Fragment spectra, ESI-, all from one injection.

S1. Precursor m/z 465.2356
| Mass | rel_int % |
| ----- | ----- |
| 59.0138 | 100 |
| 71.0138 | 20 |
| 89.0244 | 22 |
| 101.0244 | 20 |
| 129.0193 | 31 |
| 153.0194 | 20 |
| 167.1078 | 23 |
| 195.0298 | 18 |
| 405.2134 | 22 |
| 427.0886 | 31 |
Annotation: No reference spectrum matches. No formula scored well. Low-mass fragments fit 129.0193 C5H5O4-, 101.0244 C4H5O3-, 89.0244 C3H5O3-, 71.0138 C3H3O2-, 59.0138 C2H3O2-. Possible markers: 89.0244 (lactate). Energy setting: 27.5.

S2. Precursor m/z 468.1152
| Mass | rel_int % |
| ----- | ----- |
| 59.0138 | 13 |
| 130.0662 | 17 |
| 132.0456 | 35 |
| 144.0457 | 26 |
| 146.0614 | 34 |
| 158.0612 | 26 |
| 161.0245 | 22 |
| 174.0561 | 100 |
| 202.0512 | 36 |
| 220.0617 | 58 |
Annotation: Tentative composition C20H22NO12-. (p = 0.72). Energy setting: 27.5.

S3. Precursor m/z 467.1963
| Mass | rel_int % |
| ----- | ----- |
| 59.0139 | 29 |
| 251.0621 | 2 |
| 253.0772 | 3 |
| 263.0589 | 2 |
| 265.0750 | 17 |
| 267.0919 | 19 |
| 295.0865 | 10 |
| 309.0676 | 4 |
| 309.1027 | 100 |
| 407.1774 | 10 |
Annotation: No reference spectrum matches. Formula candidates: C21H31N4O6S- (score 0.09, explains 91%). Low-mass fragments fit 59.0139 C2H3O2-. Energy setting: 27.5.

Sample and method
Species named by the depositors: Alsophila spinulosa
Mass spectrometer: Q Exactive
Project: Reference metabolome of Alsophila spinulosa, several tissues, redundant spectra removed
